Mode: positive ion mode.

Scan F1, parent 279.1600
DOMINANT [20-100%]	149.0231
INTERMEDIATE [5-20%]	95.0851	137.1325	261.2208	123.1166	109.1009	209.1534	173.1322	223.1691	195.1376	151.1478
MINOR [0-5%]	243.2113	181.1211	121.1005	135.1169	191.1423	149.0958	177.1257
By mass alone: 173.1322 C13H17+, 151.1478 C11H19+, 137.1325 C10H17+, 123.1166 C9H15+, 109.1009 C8H13+, 95.0851 C7H11+. Formula candidates: C13H27O4S+ 0.21. It comes off at 8.8 min.

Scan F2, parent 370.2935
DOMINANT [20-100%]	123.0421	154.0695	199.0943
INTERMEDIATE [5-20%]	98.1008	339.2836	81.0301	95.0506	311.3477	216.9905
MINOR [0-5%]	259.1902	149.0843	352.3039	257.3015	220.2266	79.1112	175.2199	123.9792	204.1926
Tentative composition C21H40NO4+. Much of the strong signal is not assigned to this ion. It comes off at 8.9 min.

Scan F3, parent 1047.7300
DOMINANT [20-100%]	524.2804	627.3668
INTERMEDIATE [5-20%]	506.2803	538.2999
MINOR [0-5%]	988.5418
Tentative composition C52H109N2O14P2+. Much of the strong signal is not assigned to this ion. It comes off at 9.0 min.

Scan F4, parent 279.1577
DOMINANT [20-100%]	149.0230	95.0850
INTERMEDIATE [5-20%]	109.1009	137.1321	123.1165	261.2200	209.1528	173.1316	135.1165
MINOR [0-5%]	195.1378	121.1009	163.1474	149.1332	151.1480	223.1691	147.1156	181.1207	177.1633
C16H23O4+; most likely C16H22O4 as [M+H]+. No structure assigned. It comes off at 9.2 min.
Ranked candidates for C16H22O4 [M+H]+: Dibutyl phthalate, CCCCOC(=O)c1ccccc1C(=O)OCCCC 0.30; Diisobutyl phthalate, CC(C)COC(=O)c1ccccc1C(=O)OCC(C)C 0.10; MEHP, CCCCC(CC)COC(=O)c1ccccc1C(=O)O 0.04; other 0.56
Peaks: 95.0850 C7H11+ (loss of C9H12O4); 109.1009 C8H13+ (loss of C8H10O4); 121.1009 C9H13+ (loss of C7H10O4); 123.1165 C9H15+ (loss of C7H8O4); 135.1165 C10H15+ (loss of C6H8O4); 137.1321 C10H17+ (loss of C6H6O4); 149.0230 C8H5O3+ (loss of C8H18O); 173.1316 C13H17+ (loss of C3H6O4); 195.1378 C12H19O2+ (loss of C4H4O2); 209.1528 C13H21O2+ (loss of C3H2O2)

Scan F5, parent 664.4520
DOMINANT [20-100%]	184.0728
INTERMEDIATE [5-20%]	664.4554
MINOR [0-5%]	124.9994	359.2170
Tentative composition C34H67NO9P+. It comes off at 9.2 min.
Peaks: 184.0728 C5H15NO4P+; 664.4554 C34H67NO9P+ (precursor)

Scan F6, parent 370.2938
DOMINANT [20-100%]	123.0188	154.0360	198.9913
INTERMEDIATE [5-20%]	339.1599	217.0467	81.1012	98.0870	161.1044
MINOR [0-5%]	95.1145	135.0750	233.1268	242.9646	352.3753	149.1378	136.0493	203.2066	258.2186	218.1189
Tentative composition C21H40NO4+. A better scan would help confirm this. Much of the strong signal is not assigned to this ion. It comes off at 9.3 min.

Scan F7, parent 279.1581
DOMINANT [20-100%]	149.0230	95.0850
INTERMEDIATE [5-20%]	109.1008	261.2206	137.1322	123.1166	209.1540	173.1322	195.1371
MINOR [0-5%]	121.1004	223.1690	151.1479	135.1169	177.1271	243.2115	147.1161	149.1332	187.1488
C16H23O4+; most likely C16H22O4 as [M+H]+. No structure assigned. It comes off at 9.4 min.
Ranked candidates for C16H22O4 [M+H]+: Dibutyl phthalate, CCCCOC(=O)c1ccccc1C(=O)OCCCC 0.30; Diisobutyl phthalate, CC(C)COC(=O)c1ccccc1C(=O)OCC(C)C 0.10; MEHP, CCCCC(CC)COC(=O)c1ccccc1C(=O)O 0.04; other 0.56
Peaks: 95.0850 C7H11+ (loss of C9H12O4); 109.1008 C8H13+ (loss of C8H10O4); 121.1004 C9H13+ (loss of C7H10O4); 123.1166 C9H15+ (loss of C7H8O4); 135.1169 C10H15+ (loss of C6H8O4); 137.1322 C10H17+ (loss of C6H6O4); 149.0230 C8H5O3+ (loss of C8H18O); 151.1479 C11H19+ (loss of C5H4O4); 173.1322 C13H17+ (loss of C3H6O4); 177.1271 C12H17O+ (loss of C4H6O3); 195.1371 C12H19O2+ (loss of C4H4O2); 209.1540 C13H21O2+ (loss of C3H2O2); 223.1690 C14H23O2+ (loss of C2O2)

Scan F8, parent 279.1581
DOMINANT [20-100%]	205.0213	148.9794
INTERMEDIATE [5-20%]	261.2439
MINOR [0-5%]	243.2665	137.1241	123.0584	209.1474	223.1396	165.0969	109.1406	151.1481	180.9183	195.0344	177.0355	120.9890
Composition C16H23O4+; not identified further. A better scan would help confirm this. Much of the strong signal is not assigned to this ion. It comes off at 9.4 min.

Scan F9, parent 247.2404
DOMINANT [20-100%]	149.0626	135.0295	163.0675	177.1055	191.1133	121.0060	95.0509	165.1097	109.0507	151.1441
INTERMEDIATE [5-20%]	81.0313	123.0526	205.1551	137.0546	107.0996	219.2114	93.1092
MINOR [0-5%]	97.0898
Composition C18H31+; not identified further. A better scan would help confirm this. Much of the strong signal is not assigned to this ion. It comes off at 9.4 min.

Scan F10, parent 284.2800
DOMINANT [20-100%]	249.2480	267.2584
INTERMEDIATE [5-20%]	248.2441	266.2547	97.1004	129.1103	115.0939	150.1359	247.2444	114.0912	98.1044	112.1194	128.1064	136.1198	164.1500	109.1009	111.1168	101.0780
Unassigned. It comes off at 9.4 min.

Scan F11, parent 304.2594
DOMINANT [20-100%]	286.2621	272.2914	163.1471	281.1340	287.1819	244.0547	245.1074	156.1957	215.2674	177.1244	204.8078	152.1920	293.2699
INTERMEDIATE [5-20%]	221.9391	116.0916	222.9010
Composition C18H35NNaO+; not identified further. Another ion of the same compound would help confirm this. It comes off at 9.6 min.

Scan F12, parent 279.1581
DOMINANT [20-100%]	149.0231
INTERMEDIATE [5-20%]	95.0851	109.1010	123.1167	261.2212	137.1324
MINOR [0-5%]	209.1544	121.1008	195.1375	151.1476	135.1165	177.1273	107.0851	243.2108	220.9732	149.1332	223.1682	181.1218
C16H23O4+; most likely C16H22O4 as [M+H]+. No structure assigned. Class: Benzene and substituted derivatives. It comes off at 9.6 min.
Ranked candidates for C16H22O4 [M+H]+: Dibutyl phthalate, CCCCOC(=O)c1ccccc1C(=O)OCCCC 0.20; Diisobutyl phthalate, CC(C)COC(=O)c1ccccc1C(=O)OCC(C)C 0.11; MEHP, CCCCC(CC)COC(=O)c1ccccc1C(=O)O 0.06; Octyl hydrogen phthalate, CCCCCCCCOC(=O)c1ccccc1C(=O)O 0.04; other 0.59
Peaks: 95.0851 C7H11+ (loss of C9H12O4); 109.1010 C8H13+ (loss of C8H10O4); 123.1167 C9H15+ (loss of C7H8O4); 137.1324 C10H17+ (loss of C6H6O4); 149.0231 C8H5O3+ (loss of C8H18O)

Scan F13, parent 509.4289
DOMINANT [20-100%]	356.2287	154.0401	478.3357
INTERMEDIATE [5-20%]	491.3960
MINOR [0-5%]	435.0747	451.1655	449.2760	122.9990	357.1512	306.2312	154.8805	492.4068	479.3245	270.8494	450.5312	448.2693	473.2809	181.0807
Tentative composition C30H57N2O4+. A better scan would help confirm this. It comes off at 9.6 min.

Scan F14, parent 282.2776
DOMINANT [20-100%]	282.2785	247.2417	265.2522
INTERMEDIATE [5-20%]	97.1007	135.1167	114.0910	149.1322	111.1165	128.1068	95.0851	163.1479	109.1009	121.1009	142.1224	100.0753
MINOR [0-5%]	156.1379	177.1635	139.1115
A weak lead: FA 18:1 amide, C18H35NO, [M+H]+. It comes off at 9.6 min.
Peaks: 95.0851 C7H11+ (loss of C11H25NO); 97.1007 C7H13+ (loss of C11H23NO); 100.0753 C5H10NO+ (loss of C13H26); 109.1009 C8H13+ (loss of C10H23NO); 111.1165 C8H15+ (loss of C10H21NO); 114.0910 C6H12NO+ (loss of C12H24); 121.1009 C9H13+ (loss of C9H23NO); 128.1068 C7H14NO+ (loss of C11H22); 135.1167 C10H15+ (loss of C8H21NO); 139.1115 C9H15O+ (loss of C9H21N); 142.1224 C8H16NO+ (loss of C10H20); 149.1322 C11H17+ (loss of C7H19NO); 156.1379 C9H18NO+ (loss of C9H18); 247.2417 C18H31+ (loss of H2O + NH3); 265.2522 C18H33O+ (loss of NH3); 282.2785 C18H36NO+ (precursor)

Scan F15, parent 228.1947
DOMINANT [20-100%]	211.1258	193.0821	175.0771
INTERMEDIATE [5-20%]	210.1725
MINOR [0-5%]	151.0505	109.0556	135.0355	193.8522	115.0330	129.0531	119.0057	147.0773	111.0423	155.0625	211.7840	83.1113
Tentative composition C13H26NO2+. A better scan would help confirm this. Much of the strong signal is not assigned to this ion. It comes off at 9.7 min.

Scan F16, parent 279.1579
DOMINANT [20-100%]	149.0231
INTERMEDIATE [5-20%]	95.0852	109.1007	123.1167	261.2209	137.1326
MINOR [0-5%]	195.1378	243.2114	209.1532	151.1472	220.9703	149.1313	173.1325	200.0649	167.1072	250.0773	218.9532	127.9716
[M+H]+ of C16H22O4; a weak lead is Dibutyl phthalate, CCCCOC(=O)c1ccccc1C(=O)OCCCC or something close to it. Class: Benzene and substituted derivatives. It comes off at 9.7 min.
Ranked candidates for C16H22O4 [M+H]+: Dibutyl phthalate, CCCCOC(=O)c1ccccc1C(=O)OCCCC 0.50; Diisobutyl phthalate, CC(C)COC(=O)c1ccccc1C(=O)OCC(C)C 0.07; MEHP, CCCCC(CC)COC(=O)c1ccccc1C(=O)O 0.05; other 0.38
Peaks: 95.0852 C7H11+ (loss of C9H12O4); 109.1007 C8H13+ (loss of C8H10O4); 123.1167 C9H15+ (loss of C7H8O4); 137.1326 C10H17+ (loss of C6H6O4); 149.0231 C8H5O3+ (loss of C8H18O)

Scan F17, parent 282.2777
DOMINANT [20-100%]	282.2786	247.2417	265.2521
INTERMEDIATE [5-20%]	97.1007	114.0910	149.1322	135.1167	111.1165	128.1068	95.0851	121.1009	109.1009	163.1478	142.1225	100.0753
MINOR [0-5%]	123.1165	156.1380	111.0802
A weak lead: FA 18:1 amide, C18H35NO, [M+H]+. It comes off at 9.8 min.
Peaks: 95.0851 C7H11+ (loss of C11H25NO); 97.1007 C7H13+ (loss of C11H23NO); 100.0753 C5H10NO+ (loss of C13H26); 109.1009 C8H13+ (loss of C10H23NO); 111.0802 C7H11O+ (loss of C11H25N); 111.1165 C8H15+ (loss of C10H21NO); 114.0910 C6H12NO+ (loss of C12H24); 121.1009 C9H13+ (loss of C9H23NO); 123.1165 C9H15+ (loss of C9H21NO); 128.1068 C7H14NO+ (loss of C11H22); 135.1167 C10H15+ (loss of C8H21NO); 142.1225 C8H16NO+ (loss of C10H20); 149.1322 C11H17+ (loss of C7H19NO); 156.1380 C9H18NO+ (loss of C9H18); 247.2417 C18H31+ (loss of H2O + NH3); 265.2521 C18H33O+ (loss of NH3); 282.2786 C18H36NO+ (precursor)

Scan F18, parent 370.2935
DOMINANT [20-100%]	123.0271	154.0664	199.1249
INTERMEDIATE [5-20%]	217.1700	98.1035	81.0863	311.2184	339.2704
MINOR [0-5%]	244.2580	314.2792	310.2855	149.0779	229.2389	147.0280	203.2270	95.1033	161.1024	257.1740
Tentative composition C21H40NO4+. A better scan would help confirm this. It comes off at 9.8 min.

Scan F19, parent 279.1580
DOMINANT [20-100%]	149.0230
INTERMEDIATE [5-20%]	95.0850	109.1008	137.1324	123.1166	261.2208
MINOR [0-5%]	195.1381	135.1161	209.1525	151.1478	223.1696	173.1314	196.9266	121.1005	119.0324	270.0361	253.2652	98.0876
C16H23O4+; most likely C16H22O4 as [M+H]+. No structure assigned. It comes off at 9.8 min.
Ranked candidates for C16H22O4 [M+H]+: Dibutyl phthalate, CCCCOC(=O)c1ccccc1C(=O)OCCCC 0.30; Diisobutyl phthalate, CC(C)COC(=O)c1ccccc1C(=O)OCC(C)C 0.07; MEHP, CCCCC(CC)COC(=O)c1ccccc1C(=O)O 0.05; other 0.58
Peaks: 95.0850 C7H11+ (loss of C9H12O4); 109.1008 C8H13+ (loss of C8H10O4); 123.1166 C9H15+ (loss of C7H8O4); 135.1161 C10H15+ (loss of C6H8O4); 137.1324 C10H17+ (loss of C6H6O4); 149.0230 C8H5O3+ (loss of C8H18O); 195.1381 C12H19O2+ (loss of C4H4O2); 209.1525 C13H21O2+ (loss of C3H2O2)

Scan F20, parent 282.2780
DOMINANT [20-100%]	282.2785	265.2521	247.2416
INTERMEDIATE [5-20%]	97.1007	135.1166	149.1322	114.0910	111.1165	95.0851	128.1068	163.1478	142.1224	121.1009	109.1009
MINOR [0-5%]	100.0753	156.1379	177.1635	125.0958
A weak lead: FA 18:1 amide, C18H35NO, [M+H]+. It comes off at 9.9 min.
Peaks: 95.0851 C7H11+ (loss of C11H25NO); 97.1007 C7H13+ (loss of C11H23NO); 100.0753 C5H10NO+ (loss of C13H26); 109.1009 C8H13+ (loss of C10H23NO); 111.1165 C8H15+ (loss of C10H21NO); 114.0910 C6H12NO+ (loss of C12H24); 121.1009 C9H13+ (loss of C9H23NO); 125.0958 C8H13O+ (loss of C10H23N); 128.1068 C7H14NO+ (loss of C11H22); 135.1166 C10H15+ (loss of C8H21NO); 142.1224 C8H16NO+ (loss of C10H20); 149.1322 C11H17+ (loss of C7H19NO); 156.1379 C9H18NO+ (loss of C9H18); 247.2416 C18H31+ (loss of H2O + NH3); 265.2521 C18H33O+ (loss of NH3); 282.2785 C18H36NO+ (precursor)

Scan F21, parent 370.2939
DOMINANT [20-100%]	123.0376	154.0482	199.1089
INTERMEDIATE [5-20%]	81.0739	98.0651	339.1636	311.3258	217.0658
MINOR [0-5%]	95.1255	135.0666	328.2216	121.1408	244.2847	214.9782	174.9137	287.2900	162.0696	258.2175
Tentative composition C21H40NO4+. A better scan would help confirm this. Much of the strong signal is not assigned to this ion. It comes off at 10.0 min.

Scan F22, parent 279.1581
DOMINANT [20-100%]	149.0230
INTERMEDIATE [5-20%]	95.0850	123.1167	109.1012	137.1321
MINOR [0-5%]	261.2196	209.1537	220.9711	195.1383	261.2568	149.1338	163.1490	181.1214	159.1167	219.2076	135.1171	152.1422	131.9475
C16H23O4+; most likely C16H22O4 as [M+H]+. No structure assigned. It comes off at 10.0 min.
Ranked candidates for C16H22O4 [M+H]+: Dibutyl phthalate, CCCCOC(=O)c1ccccc1C(=O)OCCCC 0.30; Diisobutyl phthalate, CC(C)COC(=O)c1ccccc1C(=O)OCC(C)C 0.07; MEHP, CCCCC(CC)COC(=O)c1ccccc1C(=O)O 0.05; other 0.58
Peaks: 95.0850 C7H11+ (loss of C9H12O4); 109.1012 C8H13+ (loss of C8H10O4); 123.1167 C9H15+ (loss of C7H8O4); 137.1321 C10H17+ (loss of C6H6O4); 149.0230 C8H5O3+ (loss of C8H18O); 209.1537 C13H21O2+ (loss of C3H2O2)

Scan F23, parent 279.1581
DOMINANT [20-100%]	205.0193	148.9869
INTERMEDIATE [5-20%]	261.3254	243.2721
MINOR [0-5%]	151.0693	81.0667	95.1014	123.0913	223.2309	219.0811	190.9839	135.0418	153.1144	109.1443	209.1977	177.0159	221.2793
Composition C16H23O4+; not identified further. A better scan would help confirm this. Much of the strong signal is not assigned to this ion. It comes off at 10.0 min.

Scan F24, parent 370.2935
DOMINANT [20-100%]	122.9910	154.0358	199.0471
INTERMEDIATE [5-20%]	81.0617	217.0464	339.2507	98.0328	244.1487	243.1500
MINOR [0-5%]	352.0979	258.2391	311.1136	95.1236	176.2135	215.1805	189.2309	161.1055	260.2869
Tentative composition C21H40NO4+. A better scan would help confirm this. Much of the strong signal is not assigned to this ion. It comes off at 10.1 min.

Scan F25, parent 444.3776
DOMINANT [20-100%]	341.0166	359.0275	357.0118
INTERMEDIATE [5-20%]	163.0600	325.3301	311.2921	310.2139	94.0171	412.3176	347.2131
Likely siloxane background ion. It comes off at 10.1 min.

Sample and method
Organism: Homo sapiens
MS platform: LTQ Velos ETD
Material: blood plasma
Clinical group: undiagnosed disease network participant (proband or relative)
Method: LC-MS/MS lipidomics, positive mode
Title: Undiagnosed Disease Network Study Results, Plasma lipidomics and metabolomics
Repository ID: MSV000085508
